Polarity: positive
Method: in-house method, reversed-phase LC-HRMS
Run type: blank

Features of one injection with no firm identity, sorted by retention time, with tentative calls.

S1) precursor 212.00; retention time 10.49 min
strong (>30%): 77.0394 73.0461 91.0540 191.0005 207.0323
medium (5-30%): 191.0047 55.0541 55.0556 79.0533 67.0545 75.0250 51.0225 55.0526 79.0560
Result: Small ions: 51.0225 C4H3+. No formula scored well. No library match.

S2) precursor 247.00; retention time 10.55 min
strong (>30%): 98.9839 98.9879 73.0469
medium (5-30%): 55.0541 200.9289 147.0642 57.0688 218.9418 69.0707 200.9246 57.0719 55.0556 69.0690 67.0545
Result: Small ions: 67.0545 C5H7+, 55.0541 C4H7+. No formula scored well. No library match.

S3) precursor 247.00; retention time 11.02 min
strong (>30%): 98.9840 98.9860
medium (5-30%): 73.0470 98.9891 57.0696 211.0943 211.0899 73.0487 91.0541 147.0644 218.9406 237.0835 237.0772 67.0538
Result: Small ions: 91.0541 C7H7+. No formula scored well. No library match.

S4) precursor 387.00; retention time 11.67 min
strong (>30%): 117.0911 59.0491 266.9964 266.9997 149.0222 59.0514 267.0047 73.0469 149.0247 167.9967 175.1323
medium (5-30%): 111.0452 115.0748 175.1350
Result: Small ions: 117.0911 C6H13O2+, 59.0491 C3H7O+. No formula scored well. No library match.

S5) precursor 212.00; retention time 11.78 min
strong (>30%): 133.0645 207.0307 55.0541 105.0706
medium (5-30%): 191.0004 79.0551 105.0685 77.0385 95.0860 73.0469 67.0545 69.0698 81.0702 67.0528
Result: Small ions: 77.0385 C6H5+. No formula scored well. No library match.

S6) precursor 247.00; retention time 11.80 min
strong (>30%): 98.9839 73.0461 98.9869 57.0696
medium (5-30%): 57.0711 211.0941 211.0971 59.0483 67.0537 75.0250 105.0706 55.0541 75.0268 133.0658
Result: Small ions: 55.0541 C4H7+. No formula scored well. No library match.

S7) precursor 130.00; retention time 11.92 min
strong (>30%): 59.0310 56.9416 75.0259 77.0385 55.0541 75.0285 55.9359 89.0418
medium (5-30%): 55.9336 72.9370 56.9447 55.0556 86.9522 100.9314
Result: No formula scored well. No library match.

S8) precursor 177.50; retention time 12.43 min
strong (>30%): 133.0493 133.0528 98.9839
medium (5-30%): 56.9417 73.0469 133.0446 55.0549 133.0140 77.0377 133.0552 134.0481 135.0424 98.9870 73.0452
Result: No formula scored well. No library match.

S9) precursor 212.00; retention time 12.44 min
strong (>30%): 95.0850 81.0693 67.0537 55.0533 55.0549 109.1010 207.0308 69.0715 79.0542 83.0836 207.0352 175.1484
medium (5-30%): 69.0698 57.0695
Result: No formula scored well. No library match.

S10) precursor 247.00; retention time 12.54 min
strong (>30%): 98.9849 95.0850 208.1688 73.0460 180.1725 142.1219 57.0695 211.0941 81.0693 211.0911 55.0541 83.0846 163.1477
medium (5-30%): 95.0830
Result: Small ions: 55.0541 C4H7+. No formula scored well. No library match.

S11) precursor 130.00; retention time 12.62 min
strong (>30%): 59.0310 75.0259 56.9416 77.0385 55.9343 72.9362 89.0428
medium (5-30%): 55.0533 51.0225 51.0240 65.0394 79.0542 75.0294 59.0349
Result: No formula scored well. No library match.

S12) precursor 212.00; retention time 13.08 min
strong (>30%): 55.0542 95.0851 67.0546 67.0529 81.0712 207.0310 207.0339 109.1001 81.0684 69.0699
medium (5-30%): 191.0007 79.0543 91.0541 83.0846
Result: No formula scored well. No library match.

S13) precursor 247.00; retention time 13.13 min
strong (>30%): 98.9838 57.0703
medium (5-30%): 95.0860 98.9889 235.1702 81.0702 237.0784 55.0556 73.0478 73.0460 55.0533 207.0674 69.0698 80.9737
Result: No formula scored well. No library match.

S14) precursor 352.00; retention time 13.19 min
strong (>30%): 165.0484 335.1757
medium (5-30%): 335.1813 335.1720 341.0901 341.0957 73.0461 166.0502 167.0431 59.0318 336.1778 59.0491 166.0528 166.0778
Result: Small ions: 59.0491 C3H7O+. No formula scored well. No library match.

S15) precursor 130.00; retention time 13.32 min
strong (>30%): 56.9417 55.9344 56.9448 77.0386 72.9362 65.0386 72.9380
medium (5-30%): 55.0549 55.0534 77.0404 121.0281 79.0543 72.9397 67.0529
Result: No formula scored well. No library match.

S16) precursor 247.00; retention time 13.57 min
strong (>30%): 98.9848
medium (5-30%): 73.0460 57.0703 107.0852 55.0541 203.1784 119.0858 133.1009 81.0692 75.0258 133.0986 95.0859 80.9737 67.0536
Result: Small ions: 55.0541 C4H7+. No formula scored well. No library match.

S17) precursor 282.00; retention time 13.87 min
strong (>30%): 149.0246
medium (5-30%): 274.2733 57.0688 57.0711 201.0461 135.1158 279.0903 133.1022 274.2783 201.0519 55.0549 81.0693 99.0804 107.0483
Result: No formula scored well. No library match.

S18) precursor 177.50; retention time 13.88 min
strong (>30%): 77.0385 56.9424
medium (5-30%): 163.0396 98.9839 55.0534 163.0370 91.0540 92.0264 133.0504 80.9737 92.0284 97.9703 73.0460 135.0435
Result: No formula scored well. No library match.

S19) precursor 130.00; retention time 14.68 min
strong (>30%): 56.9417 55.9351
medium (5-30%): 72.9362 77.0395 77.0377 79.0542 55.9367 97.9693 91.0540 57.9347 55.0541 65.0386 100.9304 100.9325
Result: No formula scored well. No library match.

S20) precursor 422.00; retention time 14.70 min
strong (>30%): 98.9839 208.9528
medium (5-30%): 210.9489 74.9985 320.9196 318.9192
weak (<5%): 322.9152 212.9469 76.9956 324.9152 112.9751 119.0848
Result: Reads as inorganic or metal-containing ion. (p = 0.80)

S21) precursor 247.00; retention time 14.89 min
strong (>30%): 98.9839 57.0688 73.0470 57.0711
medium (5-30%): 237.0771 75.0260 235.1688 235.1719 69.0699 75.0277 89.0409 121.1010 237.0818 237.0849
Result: No formula scored well. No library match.

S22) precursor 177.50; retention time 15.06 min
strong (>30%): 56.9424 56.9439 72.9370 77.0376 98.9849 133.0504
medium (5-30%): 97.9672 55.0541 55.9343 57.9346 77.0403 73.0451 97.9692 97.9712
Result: No formula scored well. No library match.

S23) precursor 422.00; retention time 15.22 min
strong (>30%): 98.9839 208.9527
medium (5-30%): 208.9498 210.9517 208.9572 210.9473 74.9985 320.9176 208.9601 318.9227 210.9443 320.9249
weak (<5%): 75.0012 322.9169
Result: Reads as inorganic or metal-containing ion. (p = 0.80)

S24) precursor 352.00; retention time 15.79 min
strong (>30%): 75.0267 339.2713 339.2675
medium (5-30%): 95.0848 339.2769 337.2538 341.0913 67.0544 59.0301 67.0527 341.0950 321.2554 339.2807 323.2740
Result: Small ions: 67.0544 C5H7+. No formula scored well. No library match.

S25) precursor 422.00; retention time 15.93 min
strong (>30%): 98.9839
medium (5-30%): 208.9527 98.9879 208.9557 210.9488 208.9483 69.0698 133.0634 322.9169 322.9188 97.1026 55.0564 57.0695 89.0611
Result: Small ions: 69.0698 C5H9+, 57.0695 C4H9+. No formula scored well. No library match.

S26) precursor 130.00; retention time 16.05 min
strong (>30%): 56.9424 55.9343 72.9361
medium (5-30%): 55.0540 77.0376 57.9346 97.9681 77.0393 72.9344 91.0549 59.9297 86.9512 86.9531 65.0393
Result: No formula scored well. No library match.

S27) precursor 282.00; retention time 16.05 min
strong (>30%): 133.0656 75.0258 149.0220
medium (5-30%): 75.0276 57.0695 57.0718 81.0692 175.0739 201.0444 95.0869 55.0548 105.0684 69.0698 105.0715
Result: Small ions: 69.0698 C5H9+, 57.0695 C4H9+. No formula scored well. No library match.

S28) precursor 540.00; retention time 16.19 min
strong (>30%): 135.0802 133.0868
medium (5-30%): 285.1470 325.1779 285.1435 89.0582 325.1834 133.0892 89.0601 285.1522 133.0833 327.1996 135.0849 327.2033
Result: Small ions: 135.0802 C9H11O+, 89.0601 C4H9O2+. Possible markers: 89.0601 (polyethylene glycol unit). No formula scored well. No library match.

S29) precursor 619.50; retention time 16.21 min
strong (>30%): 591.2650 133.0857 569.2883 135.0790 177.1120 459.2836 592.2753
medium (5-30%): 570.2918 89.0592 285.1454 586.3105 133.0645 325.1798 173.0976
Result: Small ions: 133.0857 C6H13O3+, 133.0645 C9H9O+. Possible markers: 133.0857 (polyethylene glycol unit). No formula scored well. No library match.
